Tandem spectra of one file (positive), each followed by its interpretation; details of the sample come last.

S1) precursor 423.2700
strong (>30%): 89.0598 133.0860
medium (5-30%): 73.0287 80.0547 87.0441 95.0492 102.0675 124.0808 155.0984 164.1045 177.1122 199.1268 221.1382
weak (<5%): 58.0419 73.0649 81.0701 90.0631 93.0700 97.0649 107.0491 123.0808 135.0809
Fragments with one fitting formula: 95.0492 C6H7O+, 89.0598 C4H9O2+, 87.0441 C4H7O2+, 73.0287 C3H5O2+. Possible markers: 89.0598 (polyethylene glycol unit). Tentative formulas, best first: C19H39N2O8+ (score 0.11, explains 79%). Retention 3.1 min.

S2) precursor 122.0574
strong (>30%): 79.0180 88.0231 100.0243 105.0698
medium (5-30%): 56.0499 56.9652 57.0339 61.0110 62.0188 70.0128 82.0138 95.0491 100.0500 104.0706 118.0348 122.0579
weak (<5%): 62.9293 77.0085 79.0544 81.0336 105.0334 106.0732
Fragments with one fitting formula: 57.0339 C3H5O+, 56.0499 C3H6N+. Retention 0.7 min.

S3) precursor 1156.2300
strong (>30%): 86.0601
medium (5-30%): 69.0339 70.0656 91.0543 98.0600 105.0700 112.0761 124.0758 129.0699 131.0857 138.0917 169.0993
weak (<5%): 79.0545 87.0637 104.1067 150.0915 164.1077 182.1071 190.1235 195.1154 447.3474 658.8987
Fragments with one fitting formula: 138.0917 C8H12NO+, 131.0857 C10H11+, 129.0699 C10H9+, 124.0758 C7H10NO+, 112.0761 C6H10NO+, 105.0700 C8H9+, 98.0600 C5H8NO+, 91.0543 C7H7+, 86.0601 C4H8NO+, 70.0656 C4H8N+, 69.0339 C4H5O+. Retention 3.1 min.

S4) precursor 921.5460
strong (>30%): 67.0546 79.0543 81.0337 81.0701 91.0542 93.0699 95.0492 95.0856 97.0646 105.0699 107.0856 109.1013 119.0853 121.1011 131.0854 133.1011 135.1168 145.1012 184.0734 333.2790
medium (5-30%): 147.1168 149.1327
Fragments with one fitting formula: 149.1327 C11H17+, 147.1168 C11H15+, 145.1012 C11H13+, 135.1168 C10H15+, 131.0854 C10H11+, 121.1011 C9H13+, 119.0853 C9H11+, 109.1013 C8H13+, 107.0856 C8H11+, 105.0699 C8H9+, 97.0646 C6H9O+, 95.0856 C7H11+, 95.0492 C6H7O+, 93.0699 C7H9+, 91.0542 C7H7+, 81.0701 C6H9+, 81.0337 C5H5O+, 79.0543 C6H7+, 67.0546 C5H7+. Possible markers: 91.0542 (benzyl or tropylium). Retention 2.8 min.

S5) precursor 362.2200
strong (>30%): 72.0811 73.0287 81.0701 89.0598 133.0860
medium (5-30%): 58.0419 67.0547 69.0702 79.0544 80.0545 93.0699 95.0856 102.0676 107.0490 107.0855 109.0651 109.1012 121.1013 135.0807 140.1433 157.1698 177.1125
Fragments with one fitting formula: 157.1698 C9H21N2+, 140.1433 C9H18N+, 135.0807 C9H11O+, 121.1013 C9H13+, 109.1012 C8H13+, 109.0651 C7H9O+, 107.0855 C8H11+, 107.0490 C7H7O+, 95.0856 C7H11+, 93.0699 C7H9+, 89.0598 C4H9O2+, 81.0701 C6H9+, 79.0544 C6H7+, 73.0287 C3H5O2+, 72.0811 C4H10N+, 69.0702 C5H9+, 67.0547 C5H7+. Possible markers: 89.0598 (polyethylene glycol unit). Retention 3.2 min.

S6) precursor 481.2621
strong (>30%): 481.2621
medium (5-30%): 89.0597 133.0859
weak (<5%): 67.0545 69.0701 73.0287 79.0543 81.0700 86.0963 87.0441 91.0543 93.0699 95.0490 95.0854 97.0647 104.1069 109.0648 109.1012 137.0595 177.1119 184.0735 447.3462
Tentatively OCC1OC(OC(CCCCc2ccc(O)cc2)CCc2ccc(O)cc2)C(O)C(O)C1O or a related isomer (C25H34O8, [M+NH4]+). What was isolated is the M+1 isotope of that ion. Retention 2.6 min.

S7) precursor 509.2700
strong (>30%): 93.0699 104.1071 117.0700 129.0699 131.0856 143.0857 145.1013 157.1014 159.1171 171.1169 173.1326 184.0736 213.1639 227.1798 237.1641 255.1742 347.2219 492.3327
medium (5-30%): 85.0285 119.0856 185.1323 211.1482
Fragments with one fitting formula: 173.1326 C13H17+, 171.1169 C13H15+, 159.1171 C12H15+, 157.1014 C12H13+, 145.1013 C11H13+, 143.0857 C11H11+, 131.0856 C10H11+, 129.0699 C10H9+, 119.0856 C9H11+, 117.0700 C9H9+, 104.1071 C5H14NO+, 93.0699 C7H9+, 85.0285 C4H5O2+. Possible markers: 104.1071 (choline). Retention 3.2 min.

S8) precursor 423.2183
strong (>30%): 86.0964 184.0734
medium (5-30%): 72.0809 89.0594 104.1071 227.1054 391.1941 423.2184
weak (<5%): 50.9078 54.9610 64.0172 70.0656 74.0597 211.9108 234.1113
Fragments with one fitting formula: 104.1071 C5H14NO+, 89.0594 C4H9O2+, 86.0964 C5H12N+, 72.0809 C4H10N+. Retention 1.9 min.

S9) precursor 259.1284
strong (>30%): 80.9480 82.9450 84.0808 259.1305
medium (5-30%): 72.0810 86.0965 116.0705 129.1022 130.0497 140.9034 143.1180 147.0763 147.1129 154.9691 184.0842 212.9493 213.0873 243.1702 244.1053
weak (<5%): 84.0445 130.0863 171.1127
Precursor loses C2H6O to 213.0873. Fragments with one fitting formula: 171.1127 C8H15N2O2+, 147.1129 C6H15N2O2+, 147.0763 C5H11N2O3+, 143.1180 C7H15N2O+, 130.0863 C6H12NO2+, 130.0497 C5H8NO3+, 129.1022 C6H13N2O+, 116.0705 C5H10NO2+, 86.0965 C5H12N+, 84.0808 C5H10N+, 84.0445 C4H6NO+, 72.0810 C4H10N+. Possible markers: 86.0965 (leucine or isoleucine immonium), 84.0808 (lysine or pipecolate immonium). Retention 0.4 min.

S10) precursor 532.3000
strong (>30%): 104.1070 [C5H14NO+] 184.0735 [C5H15NO4P+]
medium (5-30%): 60.0812 [C3H10N+] 86.0965 [C5H12N+] 89.0598 [C4H9O2+] 125.0001 [C2H6O4P+] 133.0858
weak (<5%): 73.0287 81.0702 87.0440 [C4H7O2+] 109.1011 177.1122 185.0773 514.2919 [C26H45NO7P+ loss of H2O]
Probably PC 18:3, C26H46NO8P, as [M+H]+. Retention 3.1 min.

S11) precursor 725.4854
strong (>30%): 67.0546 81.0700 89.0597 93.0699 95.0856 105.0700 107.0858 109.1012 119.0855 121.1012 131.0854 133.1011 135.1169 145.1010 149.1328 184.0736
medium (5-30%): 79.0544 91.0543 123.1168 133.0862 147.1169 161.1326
Fragments with one fitting formula: 161.1326 C12H17+, 149.1328 C11H17+, 147.1169 C11H15+, 145.1010 C11H13+, 135.1169 C10H15+, 131.0854 C10H11+, 123.1168 C9H15+, 121.1012 C9H13+, 119.0855 C9H11+, 109.1012 C8H13+, 107.0858 C8H11+, 105.0700 C8H9+, 95.0856 C7H11+, 93.0699 C7H9+, 91.0543 C7H7+, 89.0597 C4H9O2+, 81.0700 C6H9+, 79.0544 C6H7+, 67.0546 C5H7+. Possible markers: 91.0543 (benzyl or tropylium), 89.0597 (polyethylene glycol unit). Tentative formulas, best first: C39H70N2O8P+ (score 0.26, explains 100%). Retention 3.2 min.

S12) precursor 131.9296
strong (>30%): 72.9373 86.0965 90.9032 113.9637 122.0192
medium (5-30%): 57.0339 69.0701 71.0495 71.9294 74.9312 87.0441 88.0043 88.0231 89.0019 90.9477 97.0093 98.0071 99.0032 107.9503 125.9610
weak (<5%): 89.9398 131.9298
Probably not a sample metabolite as such: iron adduct ion, FeC2H3NCl+. Retention 0.7 min.

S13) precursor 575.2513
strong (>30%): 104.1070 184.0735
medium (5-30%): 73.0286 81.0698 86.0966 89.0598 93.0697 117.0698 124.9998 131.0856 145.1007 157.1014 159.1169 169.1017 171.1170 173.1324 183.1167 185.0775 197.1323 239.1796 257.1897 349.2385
Fragments with one fitting formula: 173.1324 C13H17+, 171.1170 C13H15+, 169.1017 C13H13+, 159.1169 C12H15+, 157.1014 C12H13+, 145.1007 C11H13+, 131.0856 C10H11+, 117.0698 C9H9+, 104.1070 C5H14NO+, 93.0697 C7H9+, 89.0598 C4H9O2+, 86.0966 C5H12N+, 81.0698 C6H9+, 73.0286 C3H5O2+. Possible markers: 104.1070 (choline). Retention 3.1 min.

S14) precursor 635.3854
strong (>30%): 89.0597 [C4H9O2+ (*CCOCCO)] 133.0859
medium (5-30%): 87.0441 [C4H7O2+] 177.1121 [C8H17O4+ (*CCOCCOCCOCCO)]
weak (<5%): 73.0650 107.0703 131.0703 447.3468
Likely HO-PEG14-OH, OCCOCCOCCOCCOCCOCCOCCOCCOCCOCCOCCOCCOCCOCCO (C28H58O15, [M+H]+). Likely class: Organooxygen compounds. Retention 2.4 min.
Ranked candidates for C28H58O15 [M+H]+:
HO-PEG14-OH, OCCOCCOCCOCCOCCOCCOCCOCCOCCOCCOCCOCCOCCOCCO 0.83
not listed 0.17

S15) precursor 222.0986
strong (>30%): 165.0646 [C6H7N5O+•] 222.0982 [C9H12N5O2+ (precursor)]
medium (5-30%): 59.0496 [C3H7O+] 117.0546 164.9205 166.0726 [C6H8N5O+ loss of C3H4O]
weak (<5%): 73.0286 [C3H5O2+] 84.9601 86.0966 87.0444 89.0598 100.0243 179.9808 181.9784 197.9918
Ion C9H12N5O2+, likely [M+H]+ of C9H11N5O2; structure open. Likely class: Pteridines and derivatives. Retention 1.3 min.
Ranked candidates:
Isosepiapterin, CCC(=O)C1=Nc2c([nH]c(N)nc2=O)NC1 as [M+H]+ 0.30
Dihydrobiopterin, CC(O)C(O)C1=Nc2c([nH]c(N)nc2=O)NC1 as [M+H-H2O]+ 0.07
not listed 0.63

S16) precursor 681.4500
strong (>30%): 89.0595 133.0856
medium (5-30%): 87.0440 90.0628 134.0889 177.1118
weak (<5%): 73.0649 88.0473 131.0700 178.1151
Fragments with one fitting formula: 89.0595 C4H9O2+, 87.0440 C4H7O2+. Possible markers: 89.0595 (polyethylene glycol unit). Retention 2.2 min.

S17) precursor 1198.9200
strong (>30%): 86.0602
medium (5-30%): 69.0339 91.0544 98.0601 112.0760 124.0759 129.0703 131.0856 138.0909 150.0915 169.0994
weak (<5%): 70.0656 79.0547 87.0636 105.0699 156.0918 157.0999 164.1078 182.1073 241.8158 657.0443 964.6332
Fragments with one fitting formula: 150.0915 C9H12NO+, 138.0909 C8H12NO+, 131.0856 C10H11+, 129.0703 C10H9+, 124.0759 C7H10NO+, 112.0760 C6H10NO+, 98.0601 C5H8NO+, 91.0544 C7H7+, 86.0602 C4H8NO+, 69.0339 C4H5O+. Retention 3.2 min.

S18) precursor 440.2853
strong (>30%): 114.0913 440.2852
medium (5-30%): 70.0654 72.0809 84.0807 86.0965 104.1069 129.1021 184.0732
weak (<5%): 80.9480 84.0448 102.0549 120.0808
Fragments with one fitting formula: 114.0913 C6H12NO+, 104.1069 C5H14NO+, 86.0965 C5H12N+, 84.0807 C5H10N+, 72.0809 C4H10N+, 70.0654 C4H8N+. Possible markers: 104.1069 (choline), 70.0654 (proline immonium). Tentative formulas, best first: C20H42NO9+ (score 0.72, explains 84%). Retention 1.7 min.

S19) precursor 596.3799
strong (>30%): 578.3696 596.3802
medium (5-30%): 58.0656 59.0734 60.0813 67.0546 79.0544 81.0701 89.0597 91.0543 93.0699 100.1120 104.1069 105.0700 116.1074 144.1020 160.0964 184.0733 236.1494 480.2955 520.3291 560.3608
Precursor loses H2O to 578.3696, 2 H2O to 560.3608. Tentative formulas, best first: C32H54NO9+ (score 0.84, explains 91%). Assuming C32H54NO9+: fragments: 578.3696 C32H52NO8+, 480.2955 C26H42NO7+, 236.1494 C10H22NO5+, 160.0964 C7H14NO3+, 144.1020 C7H14NO2+, 116.1074 C6H14NO+, 105.0700 C8H9+, 104.1069 C5H14NO+, 100.1120 C6H14N+, 93.0699 C7H9+, 91.0543 C7H7+, 81.0701 C6H9+, 79.0544 C6H7+, 67.0546 C5H7+, 60.0813 C3H10N+, 58.0656 C3H8N+. Retention 2.9 min.

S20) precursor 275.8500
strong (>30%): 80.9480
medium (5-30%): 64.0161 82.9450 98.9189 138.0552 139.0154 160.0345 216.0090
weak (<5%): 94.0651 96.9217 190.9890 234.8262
Likely inorganic or metal-containing ion. Retention 0.3 min.

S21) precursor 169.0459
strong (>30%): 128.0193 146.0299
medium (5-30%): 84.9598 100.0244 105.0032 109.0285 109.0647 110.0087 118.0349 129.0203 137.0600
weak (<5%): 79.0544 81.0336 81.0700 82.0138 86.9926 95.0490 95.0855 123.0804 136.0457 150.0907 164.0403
Probably not a sample metabolite as such: magnesium adduct ion, MgC5H9N2O3+. Retention 0.8 min.

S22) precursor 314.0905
strong (>30%): 97.0284 [C5H5O2+] 136.0618 [C5H6N5+]
medium (5-30%): 80.9480 116.0704 [C5H10NO2+] 277.0954 314.0905 [C11H16N5O4S+ (precursor)]
weak (<5%): 70.0654 72.0810 [C4H10N+] 82.9451 86.0966 143.0162 164.0569 [C6H6N5O+] 171.1492 178.0721 233.0699 296.0809
Ion C11H16N5O4S+, likely [M+H]+ of C11H15N5O4S; structure open. Likely class: 5'-deoxyribonucleosides. Retention 1.0 min.
Ranked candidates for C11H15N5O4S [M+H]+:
5'-Deoxy-5'-(methylsulfinyl)adenosine, C[S+]([O-])CC1OC(n2cnc3c(N)ncnc32)C(O)C1O 0.30
not listed 0.70

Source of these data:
Source given for the study: environmental samples
MS platform: Q Exactive
Study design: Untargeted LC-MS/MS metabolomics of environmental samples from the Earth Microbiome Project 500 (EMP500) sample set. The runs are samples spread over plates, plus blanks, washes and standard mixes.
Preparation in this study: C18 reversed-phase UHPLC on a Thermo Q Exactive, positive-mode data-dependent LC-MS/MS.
Sample: method: C18 reversed-phase UHPLC, Q Exactive, positive mode
Dataset: EMP 500 Metabolomics
